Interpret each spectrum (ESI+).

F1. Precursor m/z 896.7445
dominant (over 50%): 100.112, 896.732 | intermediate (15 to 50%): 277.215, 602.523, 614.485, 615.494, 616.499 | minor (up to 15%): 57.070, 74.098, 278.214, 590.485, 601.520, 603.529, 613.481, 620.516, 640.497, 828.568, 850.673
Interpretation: By mass alone: 100.112 C6H14N+, 57.070 C4H9+. Formula: undetermined. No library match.

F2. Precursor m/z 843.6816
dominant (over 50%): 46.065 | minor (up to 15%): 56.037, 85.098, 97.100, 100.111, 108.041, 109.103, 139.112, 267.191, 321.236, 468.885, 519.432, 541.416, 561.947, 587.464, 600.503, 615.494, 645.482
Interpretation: By mass alone: 100.111 C6H14N+, 46.065 C2H8N+. Formula: undetermined. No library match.

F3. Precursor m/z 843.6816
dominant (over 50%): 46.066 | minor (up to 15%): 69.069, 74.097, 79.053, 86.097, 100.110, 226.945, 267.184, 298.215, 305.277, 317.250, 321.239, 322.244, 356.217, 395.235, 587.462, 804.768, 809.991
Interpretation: By mass alone: 86.097 C5H12N+, 46.066 C2H8N+. Formula: undetermined. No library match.

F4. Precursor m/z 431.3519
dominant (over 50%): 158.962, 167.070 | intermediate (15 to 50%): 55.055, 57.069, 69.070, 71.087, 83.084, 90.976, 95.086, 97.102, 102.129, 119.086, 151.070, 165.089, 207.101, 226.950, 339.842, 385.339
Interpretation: Tentative composition C28H47O3+.

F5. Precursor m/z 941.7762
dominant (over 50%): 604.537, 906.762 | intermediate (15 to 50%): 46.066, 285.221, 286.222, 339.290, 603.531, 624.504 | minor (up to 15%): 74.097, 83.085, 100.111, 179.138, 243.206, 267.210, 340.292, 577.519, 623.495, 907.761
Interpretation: By mass alone: 100.111 C6H14N+, 83.085 C6H11+. Formula: undetermined. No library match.

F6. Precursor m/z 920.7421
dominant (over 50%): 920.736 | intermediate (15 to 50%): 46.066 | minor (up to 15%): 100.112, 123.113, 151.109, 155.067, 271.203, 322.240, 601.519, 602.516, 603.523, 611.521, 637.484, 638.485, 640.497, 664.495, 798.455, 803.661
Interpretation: By mass alone: 100.112 C6H14N+. Formula: undetermined. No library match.

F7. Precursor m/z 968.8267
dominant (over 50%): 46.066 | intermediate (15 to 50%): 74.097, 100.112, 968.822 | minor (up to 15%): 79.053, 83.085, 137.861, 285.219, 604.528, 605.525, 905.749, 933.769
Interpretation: By mass alone: 100.112 C6H14N+, 74.097 C4H12N+. Formula: undetermined. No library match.

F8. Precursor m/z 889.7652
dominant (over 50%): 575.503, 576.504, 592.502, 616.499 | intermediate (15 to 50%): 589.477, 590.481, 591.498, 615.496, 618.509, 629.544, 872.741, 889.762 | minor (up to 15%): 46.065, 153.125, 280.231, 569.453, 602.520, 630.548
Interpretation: Losses from the precursor: NH3 to 872.741. By mass alone: 46.065 C2H8N+. Formula: undetermined. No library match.

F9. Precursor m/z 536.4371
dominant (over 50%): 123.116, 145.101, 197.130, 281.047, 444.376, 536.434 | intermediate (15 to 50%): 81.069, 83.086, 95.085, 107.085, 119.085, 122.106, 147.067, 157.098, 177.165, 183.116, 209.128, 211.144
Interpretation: By mass alone: 147.067 C7H7N4+, 145.101 C11H13+, 119.085 C9H11+, 107.085 C8H11+, 83.086 C6H11+. Formula: undetermined. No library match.

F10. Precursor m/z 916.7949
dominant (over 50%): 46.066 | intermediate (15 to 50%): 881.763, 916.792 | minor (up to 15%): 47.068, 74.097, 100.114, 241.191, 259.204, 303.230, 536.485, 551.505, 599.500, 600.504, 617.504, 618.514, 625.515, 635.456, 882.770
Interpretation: Tentative composition C57H106NO7+.
Peak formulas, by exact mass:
599.500 C39H67O4+
916.792 C57H106NO7+ precursor

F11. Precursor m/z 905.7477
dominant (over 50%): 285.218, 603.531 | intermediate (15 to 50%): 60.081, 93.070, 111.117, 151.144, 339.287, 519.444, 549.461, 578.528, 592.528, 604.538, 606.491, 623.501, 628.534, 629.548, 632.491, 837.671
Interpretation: By mass alone: 111.117 C8H15+, 93.070 C7H9+, 60.081 C3H10N+. Formula: undetermined. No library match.

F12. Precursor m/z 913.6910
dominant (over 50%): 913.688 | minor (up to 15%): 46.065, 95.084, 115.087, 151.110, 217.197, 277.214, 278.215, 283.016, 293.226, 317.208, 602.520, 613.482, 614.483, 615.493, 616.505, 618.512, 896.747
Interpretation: By mass alone: 115.087 C5H11N2O+, 46.065 C2H8N+. Formula: undetermined. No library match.

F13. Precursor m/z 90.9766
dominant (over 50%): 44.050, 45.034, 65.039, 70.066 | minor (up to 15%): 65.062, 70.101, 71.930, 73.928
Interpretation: Formula: undetermined. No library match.

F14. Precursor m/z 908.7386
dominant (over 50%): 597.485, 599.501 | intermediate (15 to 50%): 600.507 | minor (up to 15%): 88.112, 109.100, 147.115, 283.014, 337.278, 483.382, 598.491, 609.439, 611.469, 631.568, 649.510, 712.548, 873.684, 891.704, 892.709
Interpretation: By mass alone: 109.100 C8H13+, 88.112 C5H14N+. Formula: undetermined. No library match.

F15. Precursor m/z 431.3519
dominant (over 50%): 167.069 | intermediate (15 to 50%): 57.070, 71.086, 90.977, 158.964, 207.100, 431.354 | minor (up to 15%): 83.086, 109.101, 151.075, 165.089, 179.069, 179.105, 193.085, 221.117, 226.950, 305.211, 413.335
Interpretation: Tentative composition C28H47O3+.
Peak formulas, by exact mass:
57.070 C4H9+
71.086 C5H11+
83.086 C6H11+
109.101 C8H13+
151.075 C9H11O2+
167.069 C9H11O3+
179.069 C10H11O3+
193.085 C11H13O3+
221.117 C13H17O3+
305.211 C19H29O3+
431.354 C28H47O3+ precursor
Possible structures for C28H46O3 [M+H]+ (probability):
CC(=CCC1=C(O)C(C)=C(C)C(=O)C1=O)CCCC(C)CCCC(C)CCCC(C)C 28%
CC1=C(C)C2=C(CCC(C)(CCCC(C)CCCC(C)CCCC(C)C)O2)C(=O)C1=O 16%
COC1=C(CC=C(C)CCCC(C)CCCC(C)CCCC(C)C)C(=O)C(C)=CC1=O 4%
not listed 52%

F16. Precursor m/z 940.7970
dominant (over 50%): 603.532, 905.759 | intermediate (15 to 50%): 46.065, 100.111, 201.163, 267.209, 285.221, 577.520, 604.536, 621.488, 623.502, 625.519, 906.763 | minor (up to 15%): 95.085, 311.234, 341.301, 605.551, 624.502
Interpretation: Losses from the precursor: H2O + NH3 to 905.759. By mass alone: 95.085 C7H11+, 46.065 C2H8N+. Formula: undetermined. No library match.

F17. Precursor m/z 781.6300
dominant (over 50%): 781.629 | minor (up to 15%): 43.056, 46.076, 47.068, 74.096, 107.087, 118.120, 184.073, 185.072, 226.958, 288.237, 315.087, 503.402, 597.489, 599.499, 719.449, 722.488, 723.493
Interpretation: By mass alone: 74.096 C4H12N+. Formula: undetermined. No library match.

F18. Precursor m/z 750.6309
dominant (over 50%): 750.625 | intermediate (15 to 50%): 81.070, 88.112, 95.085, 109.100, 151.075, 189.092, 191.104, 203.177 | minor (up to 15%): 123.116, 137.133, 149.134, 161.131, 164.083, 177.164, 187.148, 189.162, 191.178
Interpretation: By mass alone: 137.133 C10H17+, 109.100 C8H13+, 95.085 C7H11+, 88.112 C5H14N+, 81.070 C6H9+. Formula: undetermined. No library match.

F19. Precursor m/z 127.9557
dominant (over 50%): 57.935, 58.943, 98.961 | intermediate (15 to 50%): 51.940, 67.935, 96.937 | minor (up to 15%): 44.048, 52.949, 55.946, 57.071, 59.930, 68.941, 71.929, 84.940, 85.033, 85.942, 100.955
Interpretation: Reads as inorganic or metal-containing ion.

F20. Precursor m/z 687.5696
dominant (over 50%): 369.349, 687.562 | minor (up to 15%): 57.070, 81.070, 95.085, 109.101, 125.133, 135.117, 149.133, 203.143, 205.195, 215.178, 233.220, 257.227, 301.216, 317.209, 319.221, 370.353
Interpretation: By mass alone: 135.117 C10H15+, 109.101 C8H13+, 95.085 C7H11+, 81.070 C6H9+. Formula: undetermined. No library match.

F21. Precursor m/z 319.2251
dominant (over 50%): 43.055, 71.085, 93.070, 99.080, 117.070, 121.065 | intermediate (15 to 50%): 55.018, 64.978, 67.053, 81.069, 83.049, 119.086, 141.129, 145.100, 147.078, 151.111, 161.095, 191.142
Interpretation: Tentative composition C20H31O3+.
Peak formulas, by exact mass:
43.055 C3H7+
55.018 C3H3O+
67.053 C5H7+
71.085 C5H11+
83.049 C5H7O+
93.070 C7H9+
99.080 C6H11O+
117.070 C9H9+
119.086 C9H11+
121.065 C8H9O+
145.100 C11H13+
151.111 C10H15O+
191.142 C13H19O+

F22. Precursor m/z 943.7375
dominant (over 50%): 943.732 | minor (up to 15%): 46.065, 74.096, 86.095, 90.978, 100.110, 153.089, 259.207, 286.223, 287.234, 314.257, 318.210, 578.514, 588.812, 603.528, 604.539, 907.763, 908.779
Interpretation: Losses from the precursor: HCl to 907.763. By mass alone: 74.096 C4H12N+, 46.065 C2H8N+. Formula: undetermined. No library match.

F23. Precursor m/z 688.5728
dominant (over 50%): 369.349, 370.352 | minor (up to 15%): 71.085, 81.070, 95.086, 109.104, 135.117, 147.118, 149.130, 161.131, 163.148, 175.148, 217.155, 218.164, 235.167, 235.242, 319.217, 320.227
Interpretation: By mass alone: 163.148 C12H19+, 161.131 C12H17+, 135.117 C10H15+, 71.085 C5H11+. Formula: undetermined. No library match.

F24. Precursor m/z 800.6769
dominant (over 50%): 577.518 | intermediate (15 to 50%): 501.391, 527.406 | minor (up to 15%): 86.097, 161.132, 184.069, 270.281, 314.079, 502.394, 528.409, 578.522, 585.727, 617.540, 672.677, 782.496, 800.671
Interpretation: Tentative composition C50H90NO6+.
Peak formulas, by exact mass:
161.132 C12H17+
501.391 C32H53O4+
577.518 C37H69O4+
800.671 C50H90NO6+ precursor

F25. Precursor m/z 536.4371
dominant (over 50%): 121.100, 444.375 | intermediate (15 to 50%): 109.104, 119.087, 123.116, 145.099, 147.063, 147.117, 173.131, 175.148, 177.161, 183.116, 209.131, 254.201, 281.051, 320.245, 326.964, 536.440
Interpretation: By mass alone: 147.117 C11H15+, 121.100 C9H13+. Formula: undetermined. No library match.

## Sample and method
Source: Homo sapiens
Instrument: 6545 Q-TOF LC/MS
Study: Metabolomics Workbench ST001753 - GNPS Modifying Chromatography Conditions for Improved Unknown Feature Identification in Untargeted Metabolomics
